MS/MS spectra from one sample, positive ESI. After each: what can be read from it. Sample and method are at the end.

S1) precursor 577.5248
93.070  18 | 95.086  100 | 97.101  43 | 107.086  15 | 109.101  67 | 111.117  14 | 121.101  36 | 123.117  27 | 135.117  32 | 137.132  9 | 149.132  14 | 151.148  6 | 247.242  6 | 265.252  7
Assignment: Low-mass fragments fit 151.148 C11H19+, 149.132 C11H17+, 137.132 C10H17+, 135.117 C10H15+, 123.117 C9H15+, 121.101 C9H13+, 111.117 C8H15+, 109.101 C8H13+, 107.086 C8H11+, 97.101 C7H13+, 95.086 C7H11+, 93.070 C7H9+. Formula: undetermined. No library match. It comes off at 72.5 min.

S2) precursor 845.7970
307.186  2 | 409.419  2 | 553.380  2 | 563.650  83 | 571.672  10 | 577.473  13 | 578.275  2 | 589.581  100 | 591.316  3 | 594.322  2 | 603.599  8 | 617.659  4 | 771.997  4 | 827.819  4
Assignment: Ion formula probably C55H105O5+. This scan alone may not settle the call. It comes off at 71.9 min.

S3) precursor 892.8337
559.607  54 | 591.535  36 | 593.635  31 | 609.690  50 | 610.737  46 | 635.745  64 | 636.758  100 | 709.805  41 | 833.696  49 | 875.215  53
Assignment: Ion formula probably C56H110NO6+. It comes off at 71.7 min.

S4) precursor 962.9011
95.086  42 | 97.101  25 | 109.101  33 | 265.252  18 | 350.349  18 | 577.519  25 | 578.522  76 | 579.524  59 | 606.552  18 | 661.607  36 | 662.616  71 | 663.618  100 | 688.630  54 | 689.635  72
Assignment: Low-mass fragments fit 109.101 C8H13+, 97.101 C7H13+, 95.086 C7H11+. Formula: undetermined. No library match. It comes off at 72.7 min.

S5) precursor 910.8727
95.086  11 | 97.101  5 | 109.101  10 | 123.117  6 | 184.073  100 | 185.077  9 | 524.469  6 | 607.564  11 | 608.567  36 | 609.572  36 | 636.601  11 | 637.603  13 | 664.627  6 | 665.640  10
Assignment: Low-mass fragments fit 123.117 C9H15+, 109.101 C8H13+, 95.086 C7H11+. Formula: undetermined. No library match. It comes off at 72.9 min.

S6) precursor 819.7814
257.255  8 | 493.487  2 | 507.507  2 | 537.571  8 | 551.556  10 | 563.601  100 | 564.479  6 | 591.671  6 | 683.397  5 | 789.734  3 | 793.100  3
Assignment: Ion formula C53H103O5+; adduct and structure open. This scan alone may not settle the call. It comes off at 71.9 min.

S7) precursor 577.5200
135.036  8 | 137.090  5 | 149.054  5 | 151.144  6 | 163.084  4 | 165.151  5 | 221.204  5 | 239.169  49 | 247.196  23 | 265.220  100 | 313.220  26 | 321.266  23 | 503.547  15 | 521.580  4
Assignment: Ion formula C37H69O4+; adduct and structure open. This scan alone may not settle the call. It comes off at 71.5 min.

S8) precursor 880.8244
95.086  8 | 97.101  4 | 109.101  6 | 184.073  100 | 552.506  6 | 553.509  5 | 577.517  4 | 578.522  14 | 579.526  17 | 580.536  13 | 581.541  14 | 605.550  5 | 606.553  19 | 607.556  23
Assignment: Low-mass fragments fit 109.101 C8H13+, 95.086 C7H11+. Formula: undetermined. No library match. It comes off at 71.4 min.

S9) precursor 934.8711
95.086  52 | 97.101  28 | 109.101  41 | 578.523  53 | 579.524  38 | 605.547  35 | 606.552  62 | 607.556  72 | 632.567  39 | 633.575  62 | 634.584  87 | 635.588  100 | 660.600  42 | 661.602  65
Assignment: Ion formula probably C59H114NO6+. Class: Glycerolipids. The selected precursor is its M+2 isotope peak. It comes off at 72.1 min.

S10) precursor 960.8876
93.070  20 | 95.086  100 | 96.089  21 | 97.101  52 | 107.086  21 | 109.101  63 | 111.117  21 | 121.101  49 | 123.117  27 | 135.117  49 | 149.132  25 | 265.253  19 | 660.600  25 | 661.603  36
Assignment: Ion formula C61H116NO6+; adduct and structure open. Class: Glycerolipids. The selected precursor is its M+2 isotope peak. It comes off at 72.1 min.

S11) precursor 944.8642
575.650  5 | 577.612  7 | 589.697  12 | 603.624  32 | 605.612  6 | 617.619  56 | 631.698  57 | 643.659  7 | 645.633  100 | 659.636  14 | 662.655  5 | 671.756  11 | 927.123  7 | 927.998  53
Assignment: Ion formula probably C60H114NO6+. It comes off at 71.8 min.

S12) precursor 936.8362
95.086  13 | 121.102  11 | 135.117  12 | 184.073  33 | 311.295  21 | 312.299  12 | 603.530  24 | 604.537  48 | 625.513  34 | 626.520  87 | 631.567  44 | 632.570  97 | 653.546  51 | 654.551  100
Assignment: Low-mass fragments fit 135.117 C10H15+, 121.102 C9H13+, 95.086 C7H11+. Formula: undetermined. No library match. It comes off at 71.4 min.

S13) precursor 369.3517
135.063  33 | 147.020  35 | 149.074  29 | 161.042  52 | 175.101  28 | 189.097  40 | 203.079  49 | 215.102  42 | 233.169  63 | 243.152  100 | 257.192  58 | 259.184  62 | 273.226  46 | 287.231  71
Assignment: Ion formula C27H45+; adduct and structure open. This scan alone may not settle the call. Some main peaks are unassigned, so the spectrum may be mixed. It comes off at 72.2 min.

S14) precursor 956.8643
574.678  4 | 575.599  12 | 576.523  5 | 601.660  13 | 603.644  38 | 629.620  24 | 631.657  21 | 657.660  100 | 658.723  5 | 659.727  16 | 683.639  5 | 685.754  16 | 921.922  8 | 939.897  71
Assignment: Ion formula probably C61H114NO6+. It comes off at 71.5 min.

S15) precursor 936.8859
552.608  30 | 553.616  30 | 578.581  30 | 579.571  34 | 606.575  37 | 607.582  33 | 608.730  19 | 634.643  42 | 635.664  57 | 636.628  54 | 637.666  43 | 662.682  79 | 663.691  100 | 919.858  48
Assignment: Ion formula probably C59H116NO6+. The selected precursor is its M+2 isotope peak. It comes off at 72.7 min.

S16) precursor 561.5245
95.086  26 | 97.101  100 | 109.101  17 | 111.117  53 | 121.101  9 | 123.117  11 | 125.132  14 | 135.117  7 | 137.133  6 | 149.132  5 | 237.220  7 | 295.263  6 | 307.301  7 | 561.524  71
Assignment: Tentative formulas, best first: C37H69O3+, score 0.89. If C37H69O3+: fragments: 307.301 C21H39O+, 295.263 C19H35O2+, 237.220 C16H29O+, 149.132 C11H17+, 137.133 C10H17+, 135.117 C10H15+, 125.132 C9H17+, 123.117 C9H15+, 121.101 C9H13+, 111.117 C8H15+, 109.101 C8H13+, 97.101 C7H13+, 95.086 C7H11+. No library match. It comes off at 71.2 min.

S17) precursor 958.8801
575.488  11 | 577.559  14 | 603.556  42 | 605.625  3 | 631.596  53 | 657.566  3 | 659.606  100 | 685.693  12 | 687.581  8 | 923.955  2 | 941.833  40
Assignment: Ion formula C61H116NO6+; adduct and structure open. Class: Glycerolipids. This scan alone may not settle the call. It comes off at 72.1 min.
Assigned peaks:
- 603.556 C36H75O6+

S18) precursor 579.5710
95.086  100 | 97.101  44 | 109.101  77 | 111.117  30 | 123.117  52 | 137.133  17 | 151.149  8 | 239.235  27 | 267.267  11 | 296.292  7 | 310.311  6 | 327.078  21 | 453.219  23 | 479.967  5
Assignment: Tentative formulas, best first: C38H75O3+, score 0.69. Top candidate: [M+H]+ of C38H74O3. If C38H75O3+: fragment formulas: 151.149 C11H19+, 137.133 C10H17+, 123.117 C9H15+, 111.117 C8H15+, 109.101 C8H13+, 97.101 C7H13+, 95.086 C7H11+. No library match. It comes off at 73.0 min.

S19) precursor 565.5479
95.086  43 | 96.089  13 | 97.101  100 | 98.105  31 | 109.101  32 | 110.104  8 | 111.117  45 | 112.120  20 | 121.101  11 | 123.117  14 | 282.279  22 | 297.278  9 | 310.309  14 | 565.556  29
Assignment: Low-mass fragments fit 123.117 C9H15+, 121.101 C9H13+, 111.117 C8H15+, 109.101 C8H13+, 97.101 C7H13+, 95.086 C7H11+. Formula: undetermined. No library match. It comes off at 71.9 min.

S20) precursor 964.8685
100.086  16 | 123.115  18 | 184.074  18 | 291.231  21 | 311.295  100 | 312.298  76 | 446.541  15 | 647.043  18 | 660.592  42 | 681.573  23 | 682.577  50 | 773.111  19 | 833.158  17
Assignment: Ion formula probably C63H114NO5+. This scan alone may not settle the call. It comes off at 72.2 min.
Assigned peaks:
- 682.577 C44H76NO4+
- 660.592 C42H78NO4+
- 311.295 C20H39O2+
- 291.231 C19H31O2+
- 184.074 C9H12O4+•

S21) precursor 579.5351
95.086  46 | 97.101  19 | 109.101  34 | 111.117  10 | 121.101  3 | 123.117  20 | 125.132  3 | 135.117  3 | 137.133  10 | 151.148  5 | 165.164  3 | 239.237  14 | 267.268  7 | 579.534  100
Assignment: Ion formula probably C37H71O4+. It comes off at 71.4 min.
Assigned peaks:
- 579.534 precursor
- 267.268 C18H35O+
- 239.237 C16H31O+
- 165.164 C12H21+
- 151.148 C11H19+
- 137.133 C10H17+
- 135.117 C10H15+
- 125.132 C9H17+
- 123.117 C9H15+
- 121.101 C9H13+
- 111.117 C8H15+
- 109.101 C8H13+
- 97.101 C7H13+
- 95.086 C7H11+

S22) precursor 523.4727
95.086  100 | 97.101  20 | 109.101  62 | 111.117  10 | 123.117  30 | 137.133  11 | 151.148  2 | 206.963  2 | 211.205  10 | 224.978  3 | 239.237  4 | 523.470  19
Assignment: Ion formula probably C33H63O4+. It comes off at 71.3 min.
Assigned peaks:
- 523.470 precursor
- 239.237 C16H31O+
- 211.205 C14H27O+
- 137.133 C10H17+
- 123.117 C9H15+
- 111.117 C8H15+
- 109.101 C8H13+
- 97.101 C7H13+
- 95.086 C7H11+

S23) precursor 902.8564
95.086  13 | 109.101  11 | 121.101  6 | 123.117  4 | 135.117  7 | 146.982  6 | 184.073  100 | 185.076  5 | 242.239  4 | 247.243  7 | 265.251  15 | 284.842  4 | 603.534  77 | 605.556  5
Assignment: Low-mass fragments fit 135.117 C10H15+, 121.101 C9H13+, 109.101 C8H13+, 95.086 C7H11+. Formula: undetermined. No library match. It comes off at 72.3 min.

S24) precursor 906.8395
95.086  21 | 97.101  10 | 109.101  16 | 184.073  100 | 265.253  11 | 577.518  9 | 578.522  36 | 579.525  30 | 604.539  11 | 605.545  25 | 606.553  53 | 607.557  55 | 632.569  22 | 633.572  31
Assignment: Low-mass fragments fit 109.101 C8H13+, 97.101 C7H13+, 95.086 C7H11+. Formula: undetermined. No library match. It comes off at 71.4 min.

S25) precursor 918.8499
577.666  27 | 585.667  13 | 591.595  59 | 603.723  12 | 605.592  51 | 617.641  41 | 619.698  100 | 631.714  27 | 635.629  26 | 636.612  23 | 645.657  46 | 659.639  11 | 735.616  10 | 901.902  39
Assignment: Ion formula probably C58H112NO6+. Class: Glycerolipids. It comes off at 71.7 min.
Assigned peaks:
- 645.657 C44H85O2+
- 631.714 C45H91+
- 577.666 C41H85+

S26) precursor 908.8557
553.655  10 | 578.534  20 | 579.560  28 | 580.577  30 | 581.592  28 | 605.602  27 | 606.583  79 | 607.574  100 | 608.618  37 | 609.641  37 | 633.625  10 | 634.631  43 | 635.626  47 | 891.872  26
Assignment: Ion formula probably C57H112NO6+. The selected precursor is its M+2 isotope peak. It comes off at 72.1 min.

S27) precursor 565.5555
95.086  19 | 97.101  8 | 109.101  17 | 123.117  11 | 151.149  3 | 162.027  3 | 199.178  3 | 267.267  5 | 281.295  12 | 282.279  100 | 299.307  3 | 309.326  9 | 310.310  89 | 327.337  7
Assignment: Low-mass fragments fit 123.117 C9H15+, 109.101 C8H13+, 97.101 C7H13+, 95.086 C7H11+. Formula: undetermined. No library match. It comes off at 73.0 min.

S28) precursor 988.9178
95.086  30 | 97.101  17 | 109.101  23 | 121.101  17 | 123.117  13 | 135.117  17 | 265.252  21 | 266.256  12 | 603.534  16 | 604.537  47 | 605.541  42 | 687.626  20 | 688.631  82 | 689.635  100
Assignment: Ion formula C63H120NO6+; adduct and structure open. Class: Glycerolipids. The selected precursor is its M+2 isotope peak. It comes off at 72.7 min.

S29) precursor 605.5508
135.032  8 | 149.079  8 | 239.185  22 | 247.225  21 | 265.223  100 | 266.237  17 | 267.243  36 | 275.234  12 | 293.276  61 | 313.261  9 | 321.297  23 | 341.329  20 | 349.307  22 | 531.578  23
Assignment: Ion formula C39H73O4+; adduct and structure open. This scan alone may not settle the call. It comes off at 71.4 min.

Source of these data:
Species: Homo sapiens
Instrument: LTQ Orbitrap Velos
Study design: Human Calu-3 lung cells were infected with pandemic H1N1 influenza virus (Cal04) or mock-infected, and lipids were profiled over a time course. Five biological replicates per condition and time point were collected.
Sample: time: 0 h; extract: MPLEx chloroform/methanol, organic phase (lipids); treatment: mock infection; material: cultured lung cells, lipid extract; method: lipidomics LC-MS/MS, positive mode, C18 column, LTQ Orbitrap Velos; strain: Calu-3
Data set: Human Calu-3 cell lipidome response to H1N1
Keywords: omics, lipidomics, H7N9
